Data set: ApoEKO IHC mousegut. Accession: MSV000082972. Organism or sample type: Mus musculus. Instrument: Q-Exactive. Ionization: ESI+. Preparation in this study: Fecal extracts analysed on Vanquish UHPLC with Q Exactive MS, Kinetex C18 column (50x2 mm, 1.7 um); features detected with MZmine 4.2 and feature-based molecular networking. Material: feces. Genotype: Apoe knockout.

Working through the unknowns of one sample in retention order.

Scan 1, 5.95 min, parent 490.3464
[57.0704,10] [C4H9+] / [249.0682,17] [C13H14O3P+] / [251.0474,9] / [305.1309,47] [C17H22O3P+] / [306.1344,9] / [307.1098,11] / [361.1935,100] [C21H30O3P+] / [362.1969,27] / [363.1730,20] / [417.2562,45] [C25H38O3P+ loss of C4H11N] / [418.2590,15] / [419.2357,7] / [473.3190,30] [C29H46O3P+ loss of NH3] / [474.3218,11]
Result: Best ion formula, uncertain: C29H49NO3P+. Likely class: Benzene and substituted derivatives. A better scan would help confirm this.
Possible structures for C29H45O3P [M+NH4]+ (probability): bis(2,4-ditert-butylphenyl) methyl phosphite, COP(Oc1ccc(C(C)(C)C)cc1C(C)(C)C)Oc1ccc(C(C)(C)C)cc1C(C)(C)C (0.25) | CC(C)(C)c1ccc(OP(C)(=O)Oc2ccc(C(C)(C)C)cc2C(C)(C)C)c(C(C)(C)C)c1 (0.07) | not listed (0.68)

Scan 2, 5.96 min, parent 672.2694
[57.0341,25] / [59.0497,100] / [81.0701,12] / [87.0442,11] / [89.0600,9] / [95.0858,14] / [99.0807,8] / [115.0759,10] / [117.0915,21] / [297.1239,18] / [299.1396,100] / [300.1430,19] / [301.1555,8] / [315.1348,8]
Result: Small ions: 117.0915 C6H13O2+, 115.0759 C6H11O2+, 99.0807 C6H11O+, 95.0858 C7H11+, 89.0600 C4H9O2+, 87.0442 C4H7O2+, 81.0701 C6H9+, 59.0497 C3H7O+, 57.0341 C3H5O+. No formula scored well. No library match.

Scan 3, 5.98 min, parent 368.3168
[67.0547,31] [C5H7+] / [69.0704,37] [C5H9+] / [70.0656,53] [C4H8N+] / [81.0702,72] [C6H9+] / [95.0858,99] [C7H11+] / [107.0859,33] [C8H11+] / [109.1018,48] [C8H13+] / [135.1175,32] [C10H15+] / [147.1175,38] [C11H15+] / [168.1751,100] [C11H22N+] / [208.1706,34] [C13H22NO+] / [226.1806,88] [C13H24NO2+] / [326.3420,62] / [368.3173,53] [C22H42NO3+ precursor]
Result: Best ion formula, uncertain: C22H42NO3+.

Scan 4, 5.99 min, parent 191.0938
[109.0765,10] [C6H9N2+ loss of C3H2N2O] / [128.0198,43] / [135.0811,13] / [146.0307,10] / [146.0606,10] / [148.0876,12] [C8H10N3+ loss of HNCO] / [149.0827,28] [C7H9N4+ loss of C2H2O] / [150.0668,26] [C7H8N3O+ loss of C2H3N] / [150.1031,16] / [151.0358,15] / [151.0871,16] [C8H11N2O+ loss of CN2] / [151.0985,15] / [152.0824,10] [C7H10N3O+ loss of C2HN] / [191.0936,100] [C9H11N4O+ precursor]
Result: Best ion formula, uncertain: C9H11N4O+.

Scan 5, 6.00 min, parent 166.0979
[83.0607,5] [C4H7N2+ loss of C4H5NO] / [120.0813,16] / [124.0875,100] [C6H10N3+ loss of C2H2O] / [125.0716,9] [C6H9N2O+ loss of C2H3N] / [125.0828,50] / [125.0905,14] / [126.0667,19] [C5H8N3O+ loss of C3H4] / [149.0714,8] [C8H9N2O+ loss of NH3] / [150.0667,8] [C7H8N3O+ loss of CH4] / [166.0980,17] [C8H12N3O+ precursor]
Result: C8H12N3O+; most likely C8H11N3O as [M+H]+. No structure assigned.
Possible structures for C8H11N3O [M+H]+ (probability): N-(2,5-dimethylpyrimidin-4-yl)acetamide, CC(=O)Nc1nc(C)ncc1C (in silico) (0.09) | CC(=O)Nc1cnc(C)nc1C (in silico) (0.04) | CC(=O)Nc1nc(C)cnc1C (in silico) (0.04) | not listed (0.83)

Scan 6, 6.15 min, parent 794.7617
[60.0449,48] [C2H6NO+] / [67.0547,28] [C5H7+] / [69.0703,35] [C5H9+] / [81.0702,52] [C6H9+] / [83.0858,28] [C6H11+] / [95.0857,56] [C7H11+] / [97.1014,30] [C7H13+] / [109.1016,28] [C8H13+] / [266.2848,49] [C18H36N+] / [268.2639,29] [C17H34NO+] / [284.2954,71] [C18H38NO+] / [534.5276,100] [C35H68NO2+] / [535.5308,43] / [552.5378,57] [C35H70NO3+]
Result: C50H100NO5+; most likely C50H99NO5 as [M+H]+. No structure assigned.
Possible structures for C50H99NO5 [M+H]+ (probability): CCCCCCCCCCCCCCCC(O)C(CO)NC(=O)CC(CCCCCCCCCCCCCC)OC(=O)CCCCCCCCCCCCCC (0.30) | not listed (0.70)

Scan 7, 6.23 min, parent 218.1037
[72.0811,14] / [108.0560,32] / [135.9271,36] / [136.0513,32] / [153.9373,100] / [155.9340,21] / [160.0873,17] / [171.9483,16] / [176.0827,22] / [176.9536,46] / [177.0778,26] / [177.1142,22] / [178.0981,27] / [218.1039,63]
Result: Small ions: 160.0873 C9H10N3+, 108.0560 C5H6N3+, 72.0811 C4H10N+. No formula scored well. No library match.

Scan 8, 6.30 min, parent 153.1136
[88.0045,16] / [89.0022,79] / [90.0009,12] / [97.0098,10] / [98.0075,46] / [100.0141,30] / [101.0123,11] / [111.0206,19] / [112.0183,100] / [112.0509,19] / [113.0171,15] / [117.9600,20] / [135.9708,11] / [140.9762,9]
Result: Best ion formula, uncertain: C7H13N4+. Some main peaks are unassigned, so the spectrum may be mixed.

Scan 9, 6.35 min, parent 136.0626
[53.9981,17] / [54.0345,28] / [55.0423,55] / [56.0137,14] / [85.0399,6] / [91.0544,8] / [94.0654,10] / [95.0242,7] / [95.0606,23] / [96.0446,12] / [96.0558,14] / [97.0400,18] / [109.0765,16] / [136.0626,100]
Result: Best ion formula, uncertain: C5H6N5+.

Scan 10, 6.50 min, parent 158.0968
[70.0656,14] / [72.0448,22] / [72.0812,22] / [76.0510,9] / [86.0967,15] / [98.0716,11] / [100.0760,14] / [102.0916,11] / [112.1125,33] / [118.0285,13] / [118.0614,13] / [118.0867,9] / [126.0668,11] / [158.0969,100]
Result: Best ion formula, uncertain: C11H12N+. This spectrum alone may not be enough to confirm it.

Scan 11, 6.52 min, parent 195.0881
[89.0599,20] / [112.0510,32] [C4H6N3O+ loss of C4H5NO] / [113.9642,29] / [123.0797,20] [C6H9N3+•] / [126.0667,25] [C5H8N3O+ loss of C3H3NO] / [136.0876,100] [C7H10N3+ loss of CHNO2] / [150.1031,54] / [152.0824,13] [C7H10N3O+ loss of HNCO] / [153.0775,40] [C6H9N4O+ loss of C2H2O] / [154.0615,21] [C6H8N3O2+ loss of C2H3N] / [154.0729,12] / [154.0981,12] / [178.0983,26] / [195.0883,14] [C8H11N4O2+ precursor]
Result: Best ion formula, uncertain: C8H11N4O2+. This ion alone may not settle the call.

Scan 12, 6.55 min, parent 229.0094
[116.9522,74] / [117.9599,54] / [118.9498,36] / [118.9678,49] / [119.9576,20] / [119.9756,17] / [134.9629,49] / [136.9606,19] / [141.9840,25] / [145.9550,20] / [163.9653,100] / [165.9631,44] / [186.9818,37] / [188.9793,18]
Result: Reads as inorganic or metal-containing ion.

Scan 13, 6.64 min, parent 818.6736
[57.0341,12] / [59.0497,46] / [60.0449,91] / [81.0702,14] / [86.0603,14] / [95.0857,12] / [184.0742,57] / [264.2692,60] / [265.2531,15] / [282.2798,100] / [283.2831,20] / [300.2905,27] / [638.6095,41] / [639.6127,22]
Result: Neutral losses: C6H12O6 to 638.6095. Small ions: 95.0857 C7H11+, 86.0603 C4H8NO+, 81.0702 C6H9+, 60.0449 C2H6NO+, 59.0497 C3H7O+, 57.0341 C3H5O+. No formula scored well. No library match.

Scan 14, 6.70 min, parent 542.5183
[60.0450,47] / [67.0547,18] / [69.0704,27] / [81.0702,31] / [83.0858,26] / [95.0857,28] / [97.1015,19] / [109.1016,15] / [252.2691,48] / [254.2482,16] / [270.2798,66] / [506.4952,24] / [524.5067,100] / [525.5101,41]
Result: Small ions: 109.1016 C8H13+, 97.1015 C7H13+, 95.0857 C7H11+, 83.0858 C6H11+, 81.0702 C6H9+, 69.0704 C5H9+, 67.0547 C5H7+, 60.0450 C2H6NO+. No formula scored well. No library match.

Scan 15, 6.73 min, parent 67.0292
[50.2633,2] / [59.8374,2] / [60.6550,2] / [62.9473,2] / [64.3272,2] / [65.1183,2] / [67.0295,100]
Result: Best ion formula, uncertain: C3H3N2+. May be an in-source fragment.

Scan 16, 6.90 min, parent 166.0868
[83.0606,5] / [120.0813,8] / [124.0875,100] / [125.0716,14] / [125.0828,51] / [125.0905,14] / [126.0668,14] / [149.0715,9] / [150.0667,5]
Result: Best ion formula, uncertain: C9H12NO2+.

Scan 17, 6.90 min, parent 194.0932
[89.0599,19] / [112.0509,39] [C4H6N3O+ loss of C5H6O] / [135.0446,28] [C8H7O2+ loss of CH5N3] / [135.0558,21] [C7H7N2O+ loss of C2H5NO] / [135.0923,15] [C8H11N2+ loss of CHNO2] / [136.0516,15] [C6H6N3O+ loss of C3H6O] / [136.0876,100] [C7H10N3+ loss of C2H2O2] / [150.1029,17] [C8H12N3+ loss of CO2] / [152.0823,50] [C7H10N3O+ loss of C2H2O] / [153.0665,23] [C7H9N2O2+ loss of C2H3N] / [153.0776,43] / [177.0778,16] / [178.0981,26] / [194.0934,31] [C9H12N3O2+ precursor]
Result: C9H12N3O2+; most likely C9H11N3O2 as [M+H]+. No structure assigned.

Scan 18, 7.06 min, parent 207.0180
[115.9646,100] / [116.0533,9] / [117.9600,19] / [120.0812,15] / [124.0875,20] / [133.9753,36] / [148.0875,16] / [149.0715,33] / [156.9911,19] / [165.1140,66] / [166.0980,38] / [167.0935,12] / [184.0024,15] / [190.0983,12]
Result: No formula scored well. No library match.

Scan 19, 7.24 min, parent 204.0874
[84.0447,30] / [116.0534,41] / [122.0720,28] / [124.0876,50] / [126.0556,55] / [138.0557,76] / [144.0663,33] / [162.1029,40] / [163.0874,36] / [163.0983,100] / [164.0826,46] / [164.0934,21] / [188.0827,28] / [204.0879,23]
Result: Composition C8H14NO5+; not identified further.

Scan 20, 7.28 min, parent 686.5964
[57.0341,9] [C3H5O+] / [57.0705,19] [C4H9+] / [59.0497,17] [C3H7O+] / [67.0547,8] [C5H7+] / [71.0860,20] [C5H11+] / [81.0702,20] [C6H9+] / [83.0859,14] [C6H11+] / [85.1015,12] [C6H13+] / [95.0858,28] [C7H11+] / [97.1015,8] [C7H13+] / [109.1017,15] [C8H13+] / [239.2376,15] [C16H31O+] / [313.2746,100] [C19H37O3+] / [314.2780,21]
Result: C40H80NO7+; most likely C40H76O7 as [M+NH4]+. No structure assigned.

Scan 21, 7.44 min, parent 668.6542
[57.0705,13] [C4H9+] / [59.0497,40] [C3H7O+] / [60.0450,100] [C2H6NO+] / [71.0860,11] [C5H11+] / [83.0859,11] [C6H11+] / [95.0859,16] [C7H11+] / [97.1016,12] [C7H13+] / [117.0915,11] [C6H13O2+] / [264.2694,45] [C18H34N+] / [265.2532,9] [C18H33O+] / [282.2800,56] [C18H36NO+] / [300.2905,25] [C18H38NO2+] / [650.6476,15] [C42H84NO3+ loss of H2O] / [651.6499,11]
Result: Probably Cer 42:0;O3, C42H85NO4, as [M+H]+.

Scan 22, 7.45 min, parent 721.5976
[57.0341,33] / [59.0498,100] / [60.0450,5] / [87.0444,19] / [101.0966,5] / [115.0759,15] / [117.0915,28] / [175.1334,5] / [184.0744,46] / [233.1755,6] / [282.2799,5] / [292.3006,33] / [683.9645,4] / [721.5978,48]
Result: Small ions: 117.0915 C6H13O2+, 115.0759 C6H11O2+, 87.0444 C4H7O2+, 59.0498 C3H7O+, 57.0341 C3H5O+. No formula scored well. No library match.

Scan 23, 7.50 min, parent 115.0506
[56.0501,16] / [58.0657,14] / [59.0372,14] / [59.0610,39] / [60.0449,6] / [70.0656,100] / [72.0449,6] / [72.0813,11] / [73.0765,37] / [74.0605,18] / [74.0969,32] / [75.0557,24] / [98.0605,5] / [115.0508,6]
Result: Best ion formula, uncertain: C4H7N2O2+. This spectrum alone may not be enough to confirm it. Some main peaks are unassigned, so the spectrum may be mixed.

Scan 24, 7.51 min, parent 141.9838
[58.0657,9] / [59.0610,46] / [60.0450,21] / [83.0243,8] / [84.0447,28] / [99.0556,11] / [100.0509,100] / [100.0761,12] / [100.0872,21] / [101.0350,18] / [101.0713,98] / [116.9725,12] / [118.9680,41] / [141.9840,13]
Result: No formula scored well. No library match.

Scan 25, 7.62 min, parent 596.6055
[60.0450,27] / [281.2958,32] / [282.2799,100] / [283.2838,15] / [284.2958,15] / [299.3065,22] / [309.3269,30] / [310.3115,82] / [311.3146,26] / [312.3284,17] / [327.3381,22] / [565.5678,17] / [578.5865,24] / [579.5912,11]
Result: Small ions: 60.0450 C2H6NO+. No formula scored well. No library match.

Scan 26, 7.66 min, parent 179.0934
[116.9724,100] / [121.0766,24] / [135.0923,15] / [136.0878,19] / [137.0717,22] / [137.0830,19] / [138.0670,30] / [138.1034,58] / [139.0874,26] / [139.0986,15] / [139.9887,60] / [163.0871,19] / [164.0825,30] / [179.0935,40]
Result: Best ion formula, uncertain: C8H11N4O+. May be an in-source fragment.

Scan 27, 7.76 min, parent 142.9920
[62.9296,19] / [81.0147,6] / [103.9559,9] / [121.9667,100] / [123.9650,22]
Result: Likely copper adduct ion: CuC6H8+.

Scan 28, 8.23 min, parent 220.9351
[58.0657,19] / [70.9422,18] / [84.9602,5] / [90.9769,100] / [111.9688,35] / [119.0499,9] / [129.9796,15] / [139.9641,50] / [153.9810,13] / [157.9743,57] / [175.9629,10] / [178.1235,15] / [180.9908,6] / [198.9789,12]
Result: Reads as inorganic or metal-containing ion.
